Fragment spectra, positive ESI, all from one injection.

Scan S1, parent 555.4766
- 81.0697 (I=8) <C6H9+>
- 95.0856 (I=10) <C7H11+>
- 109.1012 (I=11) <C8H13+>
- 133.1007 (I=7) <C10H13+>
- 147.1163 (I=8) <C11H15+>
- 159.1157 (I=10) <C12H15+>
- 173.1313 (I=7) <C13H17+>
- 175.1478 (I=14) <C13H19+>
- 189.1637 (I=10) <C14H21+>
- 201.1632 (I=11) <C15H21+>
- 215.1780 (I=9) <C16H23+>
- 409.3831 (I=10) <C30H49+ (loss of C7H14O3)>
- 453.4088 (I=9) <C32H53O+ (loss of C5H10O2)>
- 555.4766 (I=100) <precursor>
Interpretation: Tentative composition C37H63O3+. (p = 0.61). RT 17.9 min.
Chance of each structure for C37H62O3 [M+H]+: CCC(CCC(C)C1CCC2C3CC=C4CC(OC(=O)CCCCCCC=O)CCC4(C)C3CCC12C)C(C)C 0.05; CCCCCCCC(=O)OC1CC(O)CC2=CCC3C4CCC(C(C)C=CC(CC)C(C)C)C4(C)CCC3C21C 0.03; CC(C)C(C)CCC(C)C1CCC2C3CC=C4CC(OC(=O)CCCCCCCC=O)CCC4(C)C3CCC12C 0.03; other 0.89

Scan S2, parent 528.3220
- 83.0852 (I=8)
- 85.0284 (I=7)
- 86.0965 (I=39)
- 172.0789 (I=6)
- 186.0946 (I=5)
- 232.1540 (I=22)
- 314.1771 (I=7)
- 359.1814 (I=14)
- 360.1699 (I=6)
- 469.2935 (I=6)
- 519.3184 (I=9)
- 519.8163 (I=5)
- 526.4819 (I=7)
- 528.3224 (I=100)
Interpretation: By mass alone: 86.0965 C5H12N+, 85.0284 C4H5O2+, 83.0852 C6H11+. RT 17.7 min.

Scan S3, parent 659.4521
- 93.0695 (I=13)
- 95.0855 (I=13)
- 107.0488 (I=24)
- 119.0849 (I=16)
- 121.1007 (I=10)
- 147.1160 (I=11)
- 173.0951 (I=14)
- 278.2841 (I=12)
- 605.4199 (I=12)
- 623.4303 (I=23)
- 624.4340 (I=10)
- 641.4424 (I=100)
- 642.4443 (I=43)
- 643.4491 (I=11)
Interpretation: Tentative formulas, best first: C39H63O8+ 0.87. Top candidate: [M+H]+ of C39H62O8. Under C39H63O8+: fragments: 641.4424 C39H61O7+, 623.4303 C39H59O6+, 605.4199 C39H57O5+, 173.0951 C12H13O+, 147.1160 C11H15+, 121.1007 C9H13+, 119.0849 C9H11+, 107.0488 C7H7O+, 95.0855 C7H11+, 93.0695 C7H9+. Mass differences fit H2O to 641.4424, 2 H2O to 623.4303, 3 H2O to 605.4199. RT 17.3 min.

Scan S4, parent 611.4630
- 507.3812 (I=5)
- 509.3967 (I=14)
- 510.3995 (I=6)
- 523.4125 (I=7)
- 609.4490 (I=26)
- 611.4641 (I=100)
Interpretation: Tentative formulas, best first: C32H68O8P+ 0.22. RT 17.4 min.

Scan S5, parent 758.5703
- 118.0862 (I=21)
- 124.0869 (I=16)
- 132.1021 (I=11)
- 155.0816 (I=7) <C5H16O3P+>
- 228.1954 (I=10) <C13H26NO2+>
- 324.2539 (I=9) <C19H34NO3+>
- 338.3420 (I=100) <C22H44NO+>
- 339.3446 (I=26)
- 351.2892 (I=18) <C22H39O3+>
- 373.2719 (I=11) <C24H37O3+>
- 706.5400 (I=8) <C38H77NO8P+ (loss of C4H4)>
- 732.5549 (I=14) <C40H79NO8P+ (loss of C2H2)>
- 744.5561 (I=7)
- 758.5708 (I=20) <precursor>
Interpretation: Tentative composition C42H81NO8P+. Likely class: Glycerophospholipids. (p = 0.73). RT 24.8 min.

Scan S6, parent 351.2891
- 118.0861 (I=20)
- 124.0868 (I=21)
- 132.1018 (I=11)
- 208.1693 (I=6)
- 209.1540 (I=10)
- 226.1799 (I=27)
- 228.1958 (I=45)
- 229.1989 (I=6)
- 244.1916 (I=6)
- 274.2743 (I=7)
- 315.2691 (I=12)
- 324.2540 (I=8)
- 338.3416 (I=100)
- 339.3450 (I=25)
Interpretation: By mass alone: 132.1018 C6H14NO2+, 118.0861 C5H12NO2+. RT 24.9 min.

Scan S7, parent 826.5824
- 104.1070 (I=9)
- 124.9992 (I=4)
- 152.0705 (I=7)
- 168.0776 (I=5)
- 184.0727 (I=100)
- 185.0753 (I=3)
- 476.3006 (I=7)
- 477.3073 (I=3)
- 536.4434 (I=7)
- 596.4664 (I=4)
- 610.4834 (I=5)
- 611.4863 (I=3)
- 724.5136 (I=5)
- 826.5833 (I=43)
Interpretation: By mass alone: 152.0705 C8H10NO2+, 104.1070 C5H14NO+. RT 17.6 min.

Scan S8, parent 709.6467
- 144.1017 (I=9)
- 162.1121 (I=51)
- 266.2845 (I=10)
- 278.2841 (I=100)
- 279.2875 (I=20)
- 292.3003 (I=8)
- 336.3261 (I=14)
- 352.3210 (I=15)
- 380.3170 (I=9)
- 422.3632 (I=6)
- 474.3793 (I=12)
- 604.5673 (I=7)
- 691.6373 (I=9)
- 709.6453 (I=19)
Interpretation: Tentative formulas, best first: C43H85N2O5+ 0.51. Top candidate: [M+H]+ of C43H84N2O5. Under C43H85N2O5+: peaks explained: 422.3632 C26H48NO3+, 352.3210 C22H42NO2+, 336.3261 C22H42NO+, 292.3003 C20H38N+, 278.2841 C19H36N+, 266.2845 C18H36N+, 162.1121 C7H16NO3+, 144.1017 C7H14NO2+. RT 20.2 min.

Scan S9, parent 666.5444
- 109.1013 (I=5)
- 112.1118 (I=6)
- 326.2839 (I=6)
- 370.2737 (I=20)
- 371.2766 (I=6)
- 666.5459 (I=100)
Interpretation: By mass alone: 112.1118 C7H14N+, 109.1013 C8H13+. RT 17.7 min.

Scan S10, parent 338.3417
- 69.0697 (I=8) <C5H9+>
- 81.0700 (I=9) <C6H9+>
- 83.0855 (I=13) <C6H11+>
- 95.0857 (I=12) <C7H11+>
- 97.0648 (I=6) <C6H9O+>
- 97.1012 (I=11) <C7H13+>
- 109.1011 (I=6) <C8H13+>
- 111.0810 (I=7) <C7H11O+>
- 114.0919 (I=6) <C6H12NO+>
- 121.1012 (I=5) <C9H13+>
- 135.1170 (I=7) <C10H15+>
- 303.3051 (I=9) <C22H39+ (loss of H2O + NH3)>
- 321.3156 (I=19) <C22H41O+ (loss of NH3)>
- 338.3417 (I=100) <precursor>
Interpretation: Likely formula C22H43NO ([M+H]+, ion C22H44NO+). (p = 0.93). RT 24.7 min.

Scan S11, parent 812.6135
- 86.0965 (I=19) <C5H12N+>
- 146.9815 (I=100)
- 184.0731 (I=69) <C5H15NO4P+>
- 533.2545 (I=6)
- 607.5663 (I=15)
- 608.5694 (I=6)
- 629.5493 (I=12) <C41H73O4+ (loss of C5H14NO4P)>
- 630.5526 (I=6) <C37H77NO4P+ (loss of C9H10O4)>
- 812.6150 (I=54) <precursor>
Interpretation: Tentative composition C46H87NO8P+. Likely class: Glycerophospholipids. A better scan would help confirm this. (p = 0.86). RT 21.7 min.

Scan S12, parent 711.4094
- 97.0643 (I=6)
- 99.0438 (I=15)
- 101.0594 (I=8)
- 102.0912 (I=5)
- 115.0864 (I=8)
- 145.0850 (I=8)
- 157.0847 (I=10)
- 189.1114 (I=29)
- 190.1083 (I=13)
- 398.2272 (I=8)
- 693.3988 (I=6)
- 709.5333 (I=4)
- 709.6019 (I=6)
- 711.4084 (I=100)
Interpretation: Tentative formulas, best first: C42H55N4O6+ 0.12. Mass differences fit H2O to 693.3988. By mass alone: 115.0864 C5H11N2O+. RT 17.8 min.

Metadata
Source: Discodermia (sponge)
Preparation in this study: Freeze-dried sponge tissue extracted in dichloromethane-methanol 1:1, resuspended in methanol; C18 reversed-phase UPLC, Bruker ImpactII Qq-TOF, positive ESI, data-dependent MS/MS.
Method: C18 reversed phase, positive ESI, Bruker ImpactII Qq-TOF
Material: frozen sponge tissue
Setting: Solomon Islands
Extract: dichloromethane-methanol (1:1)
Study: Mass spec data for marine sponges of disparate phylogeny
Keywords: Marine sponge, Natural products
Repository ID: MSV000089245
